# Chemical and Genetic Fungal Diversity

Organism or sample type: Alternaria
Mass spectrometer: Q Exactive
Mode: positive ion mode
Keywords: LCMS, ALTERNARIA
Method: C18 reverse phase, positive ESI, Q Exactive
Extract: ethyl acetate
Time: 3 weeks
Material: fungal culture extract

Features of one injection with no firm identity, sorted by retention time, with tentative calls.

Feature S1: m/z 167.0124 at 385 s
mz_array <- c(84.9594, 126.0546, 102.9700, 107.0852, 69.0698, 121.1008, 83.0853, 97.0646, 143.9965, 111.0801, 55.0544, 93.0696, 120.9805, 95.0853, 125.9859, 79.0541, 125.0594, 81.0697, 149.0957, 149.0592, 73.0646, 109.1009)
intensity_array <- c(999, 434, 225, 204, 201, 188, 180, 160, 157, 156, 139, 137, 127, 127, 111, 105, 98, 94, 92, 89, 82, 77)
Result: Likely inorganic or metal-containing ion. A better scan would help confirm this.

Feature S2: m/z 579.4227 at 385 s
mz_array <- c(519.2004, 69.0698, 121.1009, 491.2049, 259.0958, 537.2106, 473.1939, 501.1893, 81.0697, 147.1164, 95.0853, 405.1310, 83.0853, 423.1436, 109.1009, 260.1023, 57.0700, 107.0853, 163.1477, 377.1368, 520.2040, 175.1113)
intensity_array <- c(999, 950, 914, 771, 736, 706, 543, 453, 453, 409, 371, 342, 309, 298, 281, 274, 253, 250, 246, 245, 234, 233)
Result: Low-mass fragments fit 163.1477 C12H19+, 147.1164 C11H15+, 109.1009 C8H13+, 107.0853 C8H11+, 95.0853 C7H11+, 83.0853 C6H11+, 81.0697 C6H9+, 69.0698 C5H9+, 57.0700 C4H9+.

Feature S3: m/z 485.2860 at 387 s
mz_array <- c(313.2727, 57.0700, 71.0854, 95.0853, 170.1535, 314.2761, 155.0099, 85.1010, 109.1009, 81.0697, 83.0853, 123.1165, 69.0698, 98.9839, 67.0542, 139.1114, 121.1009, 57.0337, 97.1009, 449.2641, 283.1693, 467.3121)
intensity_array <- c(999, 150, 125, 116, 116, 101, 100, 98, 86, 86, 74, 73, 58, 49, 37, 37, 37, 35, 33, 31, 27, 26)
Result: A weak lead: LPG 16:0, C22H45O9P, [M+H]+.
Annotated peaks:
- 313.2727: C19H37O3+
- 155.0099: C3H8O5P+
- 109.1009: C8H13+
- 98.9839: H4O4P+
- 95.0853: C7H11+
- 85.1010: C6H13+
- 83.0853: C6H11+
- 81.0697: C6H9+
- 71.0854: C5H11+
- 69.0698: C5H9+
- 57.0700: C4H9+

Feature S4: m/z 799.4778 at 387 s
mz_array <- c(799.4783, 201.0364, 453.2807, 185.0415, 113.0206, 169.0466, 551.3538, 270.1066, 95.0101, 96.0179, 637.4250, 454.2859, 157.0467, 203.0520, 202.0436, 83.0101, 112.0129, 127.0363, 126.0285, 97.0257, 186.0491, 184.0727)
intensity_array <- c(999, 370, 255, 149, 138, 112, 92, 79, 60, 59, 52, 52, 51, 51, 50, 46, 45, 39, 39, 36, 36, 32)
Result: Best ion formula, uncertain: C40H72NaO14+.
Annotated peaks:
- 799.4783: C40H72NaO14+ (precursor)
- 637.4250: C34H62NaO9+
- 551.3538: C29H52NaO8+
- 453.2807: C23H42NaO7+
- 203.0520: C6H12NaO6+
- 201.0364: C6H10NaO6+
- 185.0415: C6H10NaO5+
- 169.0466: C6H10NaO4+
- 157.0467: C5H10NaO4+
- 127.0363: C4H8NaO3+
- 113.0206: C3H6NaO3+
- 97.0257: C3H6NaO2+
- 95.0101: C3H4NaO2+
- 83.0101: C2H4NaO2+
Possible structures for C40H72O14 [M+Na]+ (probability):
- Roselipin 1B, CCC(C)CC(C)CC(C)C(OC1OC(CO)C(O)C(O)C1O)C(C)C=C(C)C(O)C(C)C=C(C)C(O)C(C)C=C(C)C(=O)OCC(O)C(O)C(O)CO 0.27
- CCC(C)CC(C)CC(C)C(OC1OC(CO)C(O)C(O)C1O)C(C)C=C(C)CC(C)(O)C=C(C)C(O)C(C)C=C(C)C(=O)OCC(O)C(O)C(O)CO 0.03
- none of these 0.70

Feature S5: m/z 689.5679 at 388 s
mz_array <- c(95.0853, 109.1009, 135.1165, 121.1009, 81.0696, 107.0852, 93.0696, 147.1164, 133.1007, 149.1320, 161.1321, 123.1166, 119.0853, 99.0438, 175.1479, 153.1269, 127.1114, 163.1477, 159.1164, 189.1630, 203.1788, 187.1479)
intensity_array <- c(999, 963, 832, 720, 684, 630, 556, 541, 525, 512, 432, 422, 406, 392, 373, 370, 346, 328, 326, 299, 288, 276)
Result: Tentative formulas, best first: C43H77O6+ (100% of fragment height). If right, neutral C43H76O6, [M+H]+. Assuming C43H77O6+: peaks explained: 203.1788 C15H23+, 189.1630 C14H21+, 187.1479 C14H19+, 175.1479 C13H19+, 163.1477 C12H19+, 161.1321 C12H17+, 159.1164 C12H15+, 153.1269 C10H17O+, 149.1320 C11H17+, 147.1164 C11H15+, 135.1165 C10H15+, 133.1007 C10H13+, 127.1114 C8H15O+, 119.0853 C9H11+, 109.1009 C8H13+, 107.0852 C8H11+, 99.0438 C5H7O2+, 95.0853 C7H11+, 93.0696 C7H9+, 81.0696 C6H9+.

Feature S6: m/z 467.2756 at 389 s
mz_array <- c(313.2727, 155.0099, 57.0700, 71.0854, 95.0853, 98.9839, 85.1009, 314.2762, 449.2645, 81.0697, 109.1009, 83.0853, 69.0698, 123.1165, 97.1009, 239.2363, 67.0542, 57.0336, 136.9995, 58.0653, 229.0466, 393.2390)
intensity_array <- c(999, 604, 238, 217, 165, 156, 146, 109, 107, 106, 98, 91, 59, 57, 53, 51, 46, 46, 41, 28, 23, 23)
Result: Best ion formula, uncertain: C22H44O8P+. Likely class: Glycerophospholipids.
Annotated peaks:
- 449.2645: C22H42O7P+
- 313.2727: C19H37O3+
- 239.2363: C16H31O+
- 155.0099: C3H8O5P+
- 136.9995: C3H6O4P+
- 109.1009: C8H13+
- 98.9839: H4O4P+
- 97.1009: C7H13+
- 95.0853: C7H11+
- 85.1009: C6H13+
- 83.0853: C6H11+
- 81.0697: C6H9+
- 71.0854: C5H11+
- 69.0698: C5H9+
- 67.0542: C5H7+
- 57.0700: C4H9+
- 57.0336: C3H5O+

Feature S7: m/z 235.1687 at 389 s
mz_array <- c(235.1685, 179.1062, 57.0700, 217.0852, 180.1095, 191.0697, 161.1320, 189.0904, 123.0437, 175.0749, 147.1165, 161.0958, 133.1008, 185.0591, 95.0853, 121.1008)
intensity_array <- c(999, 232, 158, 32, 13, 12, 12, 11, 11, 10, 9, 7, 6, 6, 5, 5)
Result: [M+H]+ of C15H22O2, probably 3,5-Ditert-butyl-4-hydroxybenzaldehyde, CC(C)(C)c1cc(C=O)cc(C(C)(C)C)c1O.
Annotated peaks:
- 235.1685: C15H23O2+ (precursor)
- 179.1062: C11H15O2+ (*c1cc(C=O)cc(C(C)(C)C)c1O)
- 161.1320: C12H17+
- 147.1165: C11H15+
- 123.0437: C7H7O2+
- 57.0700: C4H9+ (*C(C)(C)C)
Possible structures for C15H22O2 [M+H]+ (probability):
- 3,5-Ditert-butyl-4-hydroxybenzaldehyde, CC(C)(C)c1cc(C=O)cc(C(C)(C)C)c1O 0.86
- 3,5-Di-tert-butylsalicylaldehyde, CC(C)(C)c1cc(C=O)c(O)c(C(C)(C)C)c1 0.06
- none of these 0.08

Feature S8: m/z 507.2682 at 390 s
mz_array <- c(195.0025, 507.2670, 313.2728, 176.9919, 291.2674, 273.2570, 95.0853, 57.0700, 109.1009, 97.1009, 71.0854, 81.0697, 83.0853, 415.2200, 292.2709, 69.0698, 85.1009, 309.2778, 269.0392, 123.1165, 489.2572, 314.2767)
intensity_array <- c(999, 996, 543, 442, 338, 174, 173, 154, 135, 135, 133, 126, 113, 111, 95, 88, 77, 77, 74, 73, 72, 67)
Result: Likely the lipid LPG 16:0 (C22H45O9P, [M+Na]+).
Annotated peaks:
- 507.2670: C22H45NaO9P+ (precursor)
- 489.2572: C22H43NaO8P+
- 415.2200: C19H37NaO6P+
- 313.2728: C19H37O3+
- 309.2778: C20H37O2+
- 291.2674: C20H35O+
- 273.2570: C20H33+
- 269.0392: C6H15NaO8P+
- 195.0025: C3H9NaO6P+
- 176.9919: C3H7NaO5P+
- 109.1009: C8H13+
- 97.1009: C7H13+
- 95.0853: C7H11+
- 85.1009: C6H13+
- 83.0853: C6H11+
- 81.0697: C6H9+
- 71.0854: C5H11+
- 69.0698: C5H9+
- 57.0700: C4H9+

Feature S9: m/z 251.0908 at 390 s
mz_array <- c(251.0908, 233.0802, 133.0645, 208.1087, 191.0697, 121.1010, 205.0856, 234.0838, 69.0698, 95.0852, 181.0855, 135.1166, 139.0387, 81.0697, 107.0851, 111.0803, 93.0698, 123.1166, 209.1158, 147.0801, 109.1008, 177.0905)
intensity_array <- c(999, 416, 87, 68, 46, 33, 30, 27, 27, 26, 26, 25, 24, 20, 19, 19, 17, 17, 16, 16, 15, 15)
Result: [M+H]+ of C13H14O5, probably Citrinin, CC1=C2C(=COC(C)C2C)C(=O)C(C(=O)O)=C1O.
Annotated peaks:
- 251.0908: C13H15O5+ (precursor)
- 233.0802: C13H13O4+
- 205.0856: C12H13O3+
- 191.0697: C11H11O3+
- 181.0855: C10H13O3+
- 139.0387: C7H7O3+
- 135.1166: C10H15+
- 133.0645: C9H9O+
- 111.0803: C7H11O+
- 107.0851: C8H11+
- 95.0852: C7H11+
- 93.0698: C7H9+
- 81.0697: C6H9+
- 69.0698: C5H9+
Possible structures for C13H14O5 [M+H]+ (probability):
- Citrinin, CC1=C2C(=COC(C)C2C)C(=O)C(C(=O)O)=C1O 0.78
- none of these 0.22

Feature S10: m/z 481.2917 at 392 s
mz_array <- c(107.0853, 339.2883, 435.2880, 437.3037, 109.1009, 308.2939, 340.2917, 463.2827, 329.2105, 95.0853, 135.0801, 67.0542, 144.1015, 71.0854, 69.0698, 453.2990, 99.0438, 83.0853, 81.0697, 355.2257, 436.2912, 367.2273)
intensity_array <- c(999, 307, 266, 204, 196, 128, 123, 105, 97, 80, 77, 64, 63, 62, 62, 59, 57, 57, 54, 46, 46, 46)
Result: Tentative formulas, best first: C30H41O5+ (86% of fragment height). Assuming C30H41O5+: main product ions: 463.2827 C30H39O4+, 453.2990 C29H41O4+, 437.3037 C29H41O3+, 435.2880 C29H39O3+, 355.2257 C23H31O3+, 329.2105 C21H29O3+, 135.0801 C9H11O+, 109.1009 C8H13+, 107.0853 C8H11+, 99.0438 C5H7O2+, 95.0853 C7H11+, 83.0853 C6H11+, 81.0697 C6H9+, 71.0854 C5H11+, 69.0698 C5H9+, 67.0542 C5H7+.

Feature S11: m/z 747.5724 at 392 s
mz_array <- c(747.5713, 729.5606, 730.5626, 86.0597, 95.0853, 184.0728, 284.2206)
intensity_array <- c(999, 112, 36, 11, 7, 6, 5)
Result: Losses from the precursor: H2O to 729.5606. Low-mass fragments fit 95.0853 C7H11+, 86.0597 C4H8NO+.

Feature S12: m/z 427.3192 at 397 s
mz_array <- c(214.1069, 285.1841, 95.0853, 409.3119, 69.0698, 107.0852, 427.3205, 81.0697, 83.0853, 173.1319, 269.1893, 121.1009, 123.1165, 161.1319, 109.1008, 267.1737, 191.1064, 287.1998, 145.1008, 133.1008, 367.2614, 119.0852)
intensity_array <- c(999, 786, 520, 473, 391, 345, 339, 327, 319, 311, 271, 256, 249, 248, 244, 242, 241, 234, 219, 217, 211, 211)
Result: The ion is C28H43O3+.
Annotated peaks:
- 427.3205: C28H43O3+ (precursor)
- 367.2614: C25H35O2+
- 287.1998: C19H27O2+
- 285.1841: C19H25O2+
- 269.1893: C19H25O+
- 267.1737: C19H23O+
- 191.1064: C12H15O2+
- 173.1319: C13H17+
- 161.1319: C12H17+
- 145.1008: C11H13+
- 133.1008: C10H13+
- 119.0852: C9H11+
- 109.1008: C8H13+
- 107.0852: C8H11+
- 95.0853: C7H11+
- 83.0853: C6H11+
- 81.0697: C6H9+
- 69.0698: C5H9+

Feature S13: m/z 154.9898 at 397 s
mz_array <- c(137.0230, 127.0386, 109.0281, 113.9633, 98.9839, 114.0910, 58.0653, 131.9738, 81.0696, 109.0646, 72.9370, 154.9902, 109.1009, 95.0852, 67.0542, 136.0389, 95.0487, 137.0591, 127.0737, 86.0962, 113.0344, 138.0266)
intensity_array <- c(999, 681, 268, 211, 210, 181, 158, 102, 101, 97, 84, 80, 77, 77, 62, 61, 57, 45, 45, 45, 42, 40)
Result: Reads as iron adduct ion (FeC4H7N2O+). A better scan would help confirm this.

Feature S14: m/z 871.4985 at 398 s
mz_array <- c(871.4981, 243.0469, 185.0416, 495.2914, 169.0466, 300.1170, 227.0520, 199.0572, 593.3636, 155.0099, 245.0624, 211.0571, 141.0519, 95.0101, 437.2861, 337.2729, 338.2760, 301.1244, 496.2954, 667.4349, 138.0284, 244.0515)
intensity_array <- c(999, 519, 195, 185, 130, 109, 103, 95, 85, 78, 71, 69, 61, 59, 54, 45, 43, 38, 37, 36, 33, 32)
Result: Best ion formula, uncertain: C43H76NaO16+.
Annotated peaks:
- 871.4981: C43H76NaO16+ (precursor)
- 667.4349: C35H64NaO10+
- 593.3636: C31H54NaO9+
- 495.2914: C25H44NaO8+
- 437.2861: C23H42NaO6+
- 337.2729: C21H37O3+
- 301.1244: C12H22NaO7+
- 245.0624: C8H14NaO7+
- 243.0469: C8H12NaO7+
- 227.0520: C8H12NaO6+
- 211.0571: C8H12NaO5+
- 199.0572: C7H12NaO5+
- 185.0416: C6H10NaO5+
- 169.0466: C6H10NaO4+
- 141.0519: C5H10NaO3+
- 95.0101: C3H4NaO2+
Possible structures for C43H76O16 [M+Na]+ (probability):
- CCC(C)CC(C)CC(C)C(OC1OC(COC(C)=O)C(O)C(O)C1O)C(C)C=C(C)C(O)C(C)C=C(C)C(O)C(C)C=C(C)C(=O)OCC(O)C(O)C(O)C(O)CO 0.11
- CCC(C)CC(C)CC(C)C(OC1OC(COC(C)=O)C(O)C(O)C1O)C(C)C=C(C)C(O)C(C)C=C(C)C(O)C(C)C=C(C)C(=O)OC(C(O)CO)C(O)C(O)CO 0.07
- none of these 0.82

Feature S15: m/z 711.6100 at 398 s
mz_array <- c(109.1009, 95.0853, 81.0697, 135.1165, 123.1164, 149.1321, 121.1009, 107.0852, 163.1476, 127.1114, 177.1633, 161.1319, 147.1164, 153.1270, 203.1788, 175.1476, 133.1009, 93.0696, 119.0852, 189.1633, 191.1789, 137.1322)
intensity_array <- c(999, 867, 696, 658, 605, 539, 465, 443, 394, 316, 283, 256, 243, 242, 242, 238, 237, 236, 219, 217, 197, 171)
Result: Tentative formulas, best first: C43H83O7+ (100% of fragment height). If right, neutral C43H82O7, [M+H]+. Assuming C43H83O7+: fragment formulas: 203.1788 C15H23+, 191.1789 C14H23+, 189.1633 C14H21+, 177.1633 C13H21+, 175.1476 C13H19+, 163.1476 C12H19+, 161.1319 C12H17+, 153.1270 C10H17O+, 149.1321 C11H17+, 147.1164 C11H15+, 137.1322 C10H17+, 135.1165 C10H15+, 133.1009 C10H13+, 127.1114 C8H15O+, 119.0852 C9H11+, 109.1009 C8H13+, 107.0852 C8H11+, 95.0853 C7H11+, 93.0696 C7H9+, 81.0697 C6H9+.

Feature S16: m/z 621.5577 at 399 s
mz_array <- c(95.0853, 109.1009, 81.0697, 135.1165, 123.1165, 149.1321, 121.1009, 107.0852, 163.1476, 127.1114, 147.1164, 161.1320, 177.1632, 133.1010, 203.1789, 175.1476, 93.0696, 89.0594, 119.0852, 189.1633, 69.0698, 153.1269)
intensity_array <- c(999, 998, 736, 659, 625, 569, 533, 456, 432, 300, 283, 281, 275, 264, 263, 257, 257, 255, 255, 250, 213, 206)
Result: Low-mass fragments fit 163.1476 C12H19+, 161.1320 C12H17+, 153.1269 C10H17O+, 149.1321 C11H17+, 147.1164 C11H15+, 135.1165 C10H15+, 133.1010 C10H13+, 127.1114 C8H15O+, 119.0852 C9H11+, 109.1009 C8H13+, 107.0852 C8H11+, 95.0853 C7H11+, 93.0696 C7H9+, 89.0594 C4H9O2+, 81.0697 C6H9+, 69.0698 C5H9+. Possible markers: 89.0594 (polyethylene glycol unit).

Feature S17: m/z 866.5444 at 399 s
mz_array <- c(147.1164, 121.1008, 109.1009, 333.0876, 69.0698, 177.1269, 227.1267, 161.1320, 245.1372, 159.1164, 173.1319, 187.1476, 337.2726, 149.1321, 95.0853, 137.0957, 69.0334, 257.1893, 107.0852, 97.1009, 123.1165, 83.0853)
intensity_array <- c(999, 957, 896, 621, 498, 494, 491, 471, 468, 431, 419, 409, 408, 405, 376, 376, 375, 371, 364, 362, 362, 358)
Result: Best ion formula, uncertain: C43H80NO16+.
Annotated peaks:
- 337.2726: C21H37O3+
- 257.1893: C18H25O+
- 245.1372: C12H21O5+
- 227.1267: C12H19O4+
- 187.1476: C14H19+
- 177.1269: C12H17O+
- 173.1319: C13H17+
- 161.1320: C12H17+
- 159.1164: C12H15+
- 149.1321: C11H17+
- 147.1164: C11H15+
- 137.0957: C9H13O+
- 109.1009: C8H13+
- 107.0852: C8H11+
- 97.1009: C7H13+
- 95.0853: C7H11+
- 83.0853: C6H11+
- 69.0698: C5H9+
- 69.0334: C4H5O+
Possible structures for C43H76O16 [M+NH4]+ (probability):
- CCC(C)CC(C)CC(C)C(OC1OC(COC(C)=O)C(O)C(O)C1O)C(C)C=C(C)C(O)C(C)C=C(C)C(O)C(C)C=C(C)C(=O)OCC(O)C(O)C(O)C(O)CO 0.07
- CCC(C)CC(C)CC(C)C(OC1OC(COC(C)=O)C(O)C(O)C1O)C(C)C=C(C)CC(C)(O)C=C(C)C(O)C(C)C=C(C)C(=O)OCC(O)C(O)C(O)C(O)CO 0.03
- none of these 0.90

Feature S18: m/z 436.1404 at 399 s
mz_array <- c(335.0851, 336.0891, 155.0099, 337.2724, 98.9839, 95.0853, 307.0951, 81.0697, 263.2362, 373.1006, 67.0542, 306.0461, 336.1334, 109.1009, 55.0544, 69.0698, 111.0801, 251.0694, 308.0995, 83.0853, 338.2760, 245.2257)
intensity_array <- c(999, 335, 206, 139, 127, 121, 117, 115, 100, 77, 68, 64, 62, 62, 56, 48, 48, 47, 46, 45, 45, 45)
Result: Low-mass fragments fit 109.1009 C8H13+, 95.0853 C7H11+, 81.0697 C6H9+, 67.0542 C5H7+, 55.0544 C4H7+.

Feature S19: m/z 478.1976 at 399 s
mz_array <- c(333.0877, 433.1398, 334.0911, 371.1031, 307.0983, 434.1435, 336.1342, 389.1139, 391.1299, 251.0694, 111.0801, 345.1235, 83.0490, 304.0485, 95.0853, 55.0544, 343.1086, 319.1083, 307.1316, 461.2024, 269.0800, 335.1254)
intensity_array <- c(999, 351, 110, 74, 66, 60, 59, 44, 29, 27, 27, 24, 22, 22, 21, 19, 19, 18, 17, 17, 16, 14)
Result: Losses from the precursor: C2H7N to 433.1398. Tentative formulas, best first: C24H33NO7P+ (82% of fragment height). If right, neutral C24H32NO7P, [M+H]+. Assuming C24H33NO7P+: main product ions: 433.1398 C22H26O7P+, 389.1139 C20H22O6P+, 336.1342 C17H23NO4P+, 333.0877 C17H18O5P+.

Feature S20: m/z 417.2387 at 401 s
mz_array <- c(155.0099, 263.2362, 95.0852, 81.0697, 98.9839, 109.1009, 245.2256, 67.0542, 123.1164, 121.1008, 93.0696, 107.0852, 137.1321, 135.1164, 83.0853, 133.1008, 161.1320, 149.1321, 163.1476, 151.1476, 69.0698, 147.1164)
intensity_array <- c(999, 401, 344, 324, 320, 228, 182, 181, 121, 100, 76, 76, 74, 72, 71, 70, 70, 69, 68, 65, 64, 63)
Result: Best ion formula, uncertain: C21H38O6P+.
Annotated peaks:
- 263.2362: C18H31O+
- 245.2256: C18H29+
- 163.1476: C12H19+
- 161.1320: C12H17+
- 155.0099: C3H8O5P+
- 151.1476: C11H19+
- 149.1321: C11H17+
- 147.1164: C11H15+
- 137.1321: C10H17+
- 135.1164: C10H15+
- 133.1008: C10H13+
- 109.1009: C8H13+
- 107.0852: C8H11+
- 98.9839: H4O4P+
- 95.0852: C7H11+
- 93.0696: C7H9+
- 83.0853: C6H11+
- 81.0697: C6H9+
- 69.0698: C5H9+
- 67.0542: C5H7+
Possible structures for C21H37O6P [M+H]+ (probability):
- CPA(18:2(9Z,12Z)/0:0), CCCCCC=CCC=CCCCCCCCC(=O)OCC1COP(=O)(O)O1 0.43
- none of these 0.57

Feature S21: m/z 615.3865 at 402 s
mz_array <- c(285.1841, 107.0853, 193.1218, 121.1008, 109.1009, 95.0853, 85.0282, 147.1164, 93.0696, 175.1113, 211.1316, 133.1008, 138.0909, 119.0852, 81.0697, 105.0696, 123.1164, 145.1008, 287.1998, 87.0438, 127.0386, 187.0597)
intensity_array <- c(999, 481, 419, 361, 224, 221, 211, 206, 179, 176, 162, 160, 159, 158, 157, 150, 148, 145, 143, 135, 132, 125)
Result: Best ion formula, uncertain: C36H55O8+.
Annotated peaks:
- 287.1998: C19H27O2+
- 285.1841: C19H25O2+
- 211.1316: C12H19O3+
- 193.1218: C12H17O2+
- 187.0597: C8H11O5+
- 175.1113: C12H15O+
- 147.1164: C11H15+
- 145.1008: C11H13+
- 133.1008: C10H13+
- 127.0386: C6H7O3+
- 119.0852: C9H11+
- 109.1009: C8H13+
- 107.0853: C8H11+
- 105.0696: C8H9+
- 95.0853: C7H11+
- 93.0696: C7H9+
- 87.0438: C4H7O2+
- 85.0282: C4H5O2+
- 81.0697: C6H9+

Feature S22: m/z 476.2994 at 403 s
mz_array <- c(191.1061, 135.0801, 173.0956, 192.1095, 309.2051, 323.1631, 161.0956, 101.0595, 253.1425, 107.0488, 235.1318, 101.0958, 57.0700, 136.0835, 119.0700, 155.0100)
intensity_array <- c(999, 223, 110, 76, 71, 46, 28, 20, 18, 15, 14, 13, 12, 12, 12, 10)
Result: [M+NH4]+ of C27H38O6, probably CCCCOCCOCC(O)COc1ccc(C(C)(C)c2ccc(OCC3CO3)cc2)cc1. Likely class: Benzene and substituted derivatives.
Annotated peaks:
- 309.2051: C18H29O4+ (*C(C)(C)c1ccc(OCC(O)COCCOCCCC)cc1)
- 191.1061: C12H15O2+ (*C(C)(C)c1ccc(OCC2CO2)cc1)
- 173.0956: C12H13O+
- 135.0801: C9H11O+
Possible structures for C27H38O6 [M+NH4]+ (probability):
- CCCCOCCOCC(O)COc1ccc(C(C)(C)c2ccc(OCC3CO3)cc2)cc1 0.78
- none of these 0.22
